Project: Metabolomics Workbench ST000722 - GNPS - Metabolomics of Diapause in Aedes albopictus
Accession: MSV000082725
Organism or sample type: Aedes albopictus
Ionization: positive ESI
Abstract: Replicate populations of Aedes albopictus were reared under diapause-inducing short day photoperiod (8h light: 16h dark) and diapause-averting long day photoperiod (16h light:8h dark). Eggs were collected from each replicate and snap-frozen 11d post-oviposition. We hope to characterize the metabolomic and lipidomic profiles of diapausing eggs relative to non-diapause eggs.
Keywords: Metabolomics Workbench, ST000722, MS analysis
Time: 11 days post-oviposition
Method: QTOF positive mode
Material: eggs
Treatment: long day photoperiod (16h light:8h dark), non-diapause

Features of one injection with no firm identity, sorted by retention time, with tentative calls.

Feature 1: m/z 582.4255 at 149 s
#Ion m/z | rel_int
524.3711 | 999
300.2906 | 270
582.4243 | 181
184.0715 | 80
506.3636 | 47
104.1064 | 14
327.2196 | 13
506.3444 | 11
Formula candidates: C35H56N3O4+ 0.08. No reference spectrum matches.

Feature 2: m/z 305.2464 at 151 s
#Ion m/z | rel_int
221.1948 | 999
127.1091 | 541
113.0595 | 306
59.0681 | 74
Tentative composition C18H34NaO2+. Another ion of the same compound would help confirm this.

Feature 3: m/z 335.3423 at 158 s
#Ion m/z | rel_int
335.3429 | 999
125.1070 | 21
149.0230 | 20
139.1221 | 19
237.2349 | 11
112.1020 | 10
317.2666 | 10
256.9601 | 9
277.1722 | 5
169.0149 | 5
Tentative composition C22H43N2+.

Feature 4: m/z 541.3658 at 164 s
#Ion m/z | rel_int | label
411.3066 | 999 | 
253.1089 | 221 | C10H21O5S+
524.3930 | 212 | 
523.3714 | 174 | 
523.3511 | 157 | 
334.2748 | 113 | 
254.1086 | 99 | 
524.4256 | 97 | 
497.2910 | 69 | 
437.1759 | 65 | 
417.2083 | 63 | 
191.1022 | 63 | C7H15N2O4+
149.0727 | 61 | 
524.2440 | 53 | 
524.2764 | 53 | 
165.0927 | 50 | 
435.2634 | 48 | 
192.1079 | 48 | 
59.0600 | 48 | C2H7N2+
411.2757 | 47 | 
191.1141 | 43 | 
236.1087 | 36 | 
C29H53N2O5S+; most likely C29H52N2O5S as [M+H]+. No structure assigned. A better scan would help confirm this.
Candidates for C29H52N2O5S [M+H]+, with the chance of each: CCCCCC=CCC=CCCCCCCCC(=O)SCCNC(=O)CCNC(=O)C(O)C(C)(C)CO (in silico) 0.16; not listed 0.84

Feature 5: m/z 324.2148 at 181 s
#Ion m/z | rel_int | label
279.1581 | 999 | C16H23O4+ (loss of C2H7N)
324.2143 | 976 | precursor
149.0231 | 538 | C8H5O3+
205.0829 | 347 | 
307.2627 | 318 | 
253.2656 | 206 | 
307.1979 | 182 | 
242.2417 | 121 | 
156.1396 | 97 | 
121.0261 | 29 | 
115.0705 | 28 | 
Tentative composition C18H30NO4+. A better scan would help confirm this.

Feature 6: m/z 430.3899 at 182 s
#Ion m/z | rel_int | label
430.3875 | 999 | precursor
311.2934 | 662 | C20H39O2+
395.3575 | 8 | 
Tentative composition C25H52NO4+.

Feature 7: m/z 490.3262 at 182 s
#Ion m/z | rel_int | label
490.3265 | 999 | precursor
447.2854 | 693 | C21H45NaO6P+ (loss of C2H5N)
100.1117 | 281 | C6H14N+
429.2737 | 121 | C21H43NaO5P+ (loss of C2H7NO)
367.3142 | 46 | 
83.0852 | 19 | 
455.3579 | 17 | 
391.2878 | 15 | 
367.3450 | 14 | 
156.1401 | 14 | 
473.2521 | 14 | 
455.3380 | 13 | 
88.1108 | 13 | 
473.2935 | 12 | 
313.2835 | 11 | 
199.1334 | 9 | 
472.3314 | 8 | 
430.2238 | 7 | 
Likely the lipid LPE O-18:0 (C23H50NO6P, [M+Na]+).

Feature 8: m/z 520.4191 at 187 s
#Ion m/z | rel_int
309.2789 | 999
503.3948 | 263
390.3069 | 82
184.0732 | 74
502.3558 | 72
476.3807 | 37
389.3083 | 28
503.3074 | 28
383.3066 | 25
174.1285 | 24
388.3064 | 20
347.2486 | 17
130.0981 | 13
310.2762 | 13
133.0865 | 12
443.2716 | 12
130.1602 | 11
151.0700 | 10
C28H58NO7+; most likely C28H54O7 as [M+NH4]+. No structure assigned.

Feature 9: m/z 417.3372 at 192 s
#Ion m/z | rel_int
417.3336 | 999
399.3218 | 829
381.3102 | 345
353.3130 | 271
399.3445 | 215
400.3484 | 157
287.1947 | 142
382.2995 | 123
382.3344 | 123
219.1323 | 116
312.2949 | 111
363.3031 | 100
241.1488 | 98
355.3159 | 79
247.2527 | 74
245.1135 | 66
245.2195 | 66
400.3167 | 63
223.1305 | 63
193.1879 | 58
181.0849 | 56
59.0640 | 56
The ion is C27H45O3+.

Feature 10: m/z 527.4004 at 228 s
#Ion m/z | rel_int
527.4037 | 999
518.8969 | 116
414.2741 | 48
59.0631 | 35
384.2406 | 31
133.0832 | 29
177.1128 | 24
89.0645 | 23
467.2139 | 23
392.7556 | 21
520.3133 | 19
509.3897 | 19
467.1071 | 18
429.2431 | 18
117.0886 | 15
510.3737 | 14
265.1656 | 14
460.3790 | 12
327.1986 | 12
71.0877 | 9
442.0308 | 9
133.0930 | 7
Precursor loses NH3 to 510.3737, H2O to 509.3897. No confident formula. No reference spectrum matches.

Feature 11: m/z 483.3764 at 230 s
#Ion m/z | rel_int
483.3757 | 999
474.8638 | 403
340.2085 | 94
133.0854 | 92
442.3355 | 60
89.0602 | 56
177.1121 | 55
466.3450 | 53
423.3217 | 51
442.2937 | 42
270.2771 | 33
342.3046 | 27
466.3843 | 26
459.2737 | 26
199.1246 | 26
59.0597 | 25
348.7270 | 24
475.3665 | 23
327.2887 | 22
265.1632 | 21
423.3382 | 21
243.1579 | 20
Small ions: 89.0602 C4H9O2+, 59.0597 C2H7N2+. No confident formula. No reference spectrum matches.

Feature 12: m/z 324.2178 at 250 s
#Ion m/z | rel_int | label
149.0233 | 999 | C8H5O3+
279.1569 | 469 | C16H23O4+ (loss of C2H7N)
205.0838 | 460 | 
57.0734 | 231 | 
86.0955 | 223 | C5H12N+
223.1559 | 130 | C13H21NO2+•
97.0686 | 108 | 
253.2510 | 104 | 
253.2723 | 69 | 
Tentative composition C18H30NO4+. Possibly formed in the source.

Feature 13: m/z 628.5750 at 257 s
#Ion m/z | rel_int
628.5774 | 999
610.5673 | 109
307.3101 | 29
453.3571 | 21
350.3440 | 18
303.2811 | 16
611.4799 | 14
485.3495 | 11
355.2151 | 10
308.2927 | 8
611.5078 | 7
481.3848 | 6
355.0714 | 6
Formula candidates: C40H74N3O2+ 0.64. The first would be C40H73N3O2 as [M+H]+. If C40H74N3O2+: fragment formulas: 610.5673 C40H72N3O+, 350.3440 C23H44NO+, 308.2927 C20H38NO+, 307.3101 C20H39N2+, 303.2811 C20H35N2+. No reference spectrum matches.

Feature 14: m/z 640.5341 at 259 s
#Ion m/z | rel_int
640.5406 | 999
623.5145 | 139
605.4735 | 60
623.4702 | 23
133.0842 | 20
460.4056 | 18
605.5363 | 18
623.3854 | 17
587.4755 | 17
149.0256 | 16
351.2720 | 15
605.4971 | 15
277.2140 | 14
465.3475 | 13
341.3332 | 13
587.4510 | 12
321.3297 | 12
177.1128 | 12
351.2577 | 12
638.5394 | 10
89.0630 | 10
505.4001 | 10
Tentative composition C34H74NO9+. This spectrum alone may not be enough to confirm it.

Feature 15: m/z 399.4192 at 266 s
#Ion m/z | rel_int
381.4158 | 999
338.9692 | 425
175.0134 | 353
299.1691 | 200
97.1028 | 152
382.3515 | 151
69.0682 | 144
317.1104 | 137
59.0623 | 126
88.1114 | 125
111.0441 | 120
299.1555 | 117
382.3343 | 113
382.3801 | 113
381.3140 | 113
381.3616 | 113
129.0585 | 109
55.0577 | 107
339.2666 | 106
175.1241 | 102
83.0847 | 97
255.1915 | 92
Small ions: 88.1114 C5H14N+, 83.0847 C6H11+. No confident formula. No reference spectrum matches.

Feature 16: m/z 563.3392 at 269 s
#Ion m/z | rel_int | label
563.3376 | 999 | precursor
285.1672 | 118 | 
483.3857 | 108 | 
173.0781 | 71 | C6H14NaO4+
143.0447 | 40 | 
481.4117 | 17 | 
285.0980 | 8 | 
285.1409 | 8 | 
143.0719 | 7 | 
229.1105 | 7 | 
483.4161 | 7 | 
88.1145 | 6 | 
59.0591 | 6 | 
Tentative composition C30H52NaO6S+. Another ion of the same compound would help confirm this.

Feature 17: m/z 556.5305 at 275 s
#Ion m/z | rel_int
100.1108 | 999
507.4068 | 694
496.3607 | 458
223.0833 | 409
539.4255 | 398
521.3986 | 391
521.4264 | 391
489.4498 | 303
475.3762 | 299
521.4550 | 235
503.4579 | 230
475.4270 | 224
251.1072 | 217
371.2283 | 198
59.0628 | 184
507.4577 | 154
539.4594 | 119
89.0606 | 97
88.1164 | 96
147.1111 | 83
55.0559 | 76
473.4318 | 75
Small ions: 100.1108 C6H14N+, 89.0606 C4H9O2+. No confident formula. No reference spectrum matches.

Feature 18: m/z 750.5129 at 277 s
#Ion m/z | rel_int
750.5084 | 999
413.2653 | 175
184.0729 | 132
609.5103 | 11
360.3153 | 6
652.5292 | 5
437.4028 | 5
Formula candidates: C42H73NO8P+ 0.10. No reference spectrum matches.

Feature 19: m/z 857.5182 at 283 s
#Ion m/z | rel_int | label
857.5105 | 999 | precursor
597.4860 | 335 | 
672.5091 | 286 | 
671.4989 | 51 | C38H72O7P+
575.4936 | 38 | 
311.2502 | 33 | 
671.5193 | 27 | 
671.5304 | 22 | 
797.4679 | 20 | 
672.4657 | 19 | 
283.0176 | 17 | 
386.2856 | 14 | 
385.2772 | 11 | 
467.4041 | 9 | 
579.4487 | 7 | 
A weak lead: PI 36:5, C45H77O13P, [M+H]+.

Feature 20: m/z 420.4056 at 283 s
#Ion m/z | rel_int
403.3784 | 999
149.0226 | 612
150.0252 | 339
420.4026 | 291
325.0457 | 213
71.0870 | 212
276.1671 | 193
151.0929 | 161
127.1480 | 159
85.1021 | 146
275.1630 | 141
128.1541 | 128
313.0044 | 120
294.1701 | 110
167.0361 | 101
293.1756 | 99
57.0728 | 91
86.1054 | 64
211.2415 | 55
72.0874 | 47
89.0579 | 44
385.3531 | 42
C24H54NO4+; most likely C24H50O4 as [M+NH4]+. No structure assigned.

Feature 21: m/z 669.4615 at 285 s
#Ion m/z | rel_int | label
669.4584 | 999 | precursor
528.4402 | 154 | C32H59NNaO3+
626.4125 | 103 | C32H62NNaO7P+ (loss of C2H5N)
510.4294 | 59 | 
546.4518 | 27 | 
651.4517 | 24 | 
608.3979 | 17 | 
652.4431 | 10 | 
59.0629 | 9 | 
610.4232 | 9 | 
164.0086 | 6 | C2H8NNaO4P+
431.0698 | 6 | 
413.2764 | 5 | 
A weak lead: PE-Cer 32:2;O3, C34H67N2O7P, [M+Na]+. Another ion of the same compound would help confirm this.

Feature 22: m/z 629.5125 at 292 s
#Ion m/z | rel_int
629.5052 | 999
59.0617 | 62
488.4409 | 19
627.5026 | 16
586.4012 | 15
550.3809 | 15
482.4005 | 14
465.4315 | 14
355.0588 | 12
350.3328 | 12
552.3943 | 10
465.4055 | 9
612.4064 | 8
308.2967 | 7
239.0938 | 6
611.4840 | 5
Tentative composition C35H69N2O7+. Another ion of the same compound would help confirm this.
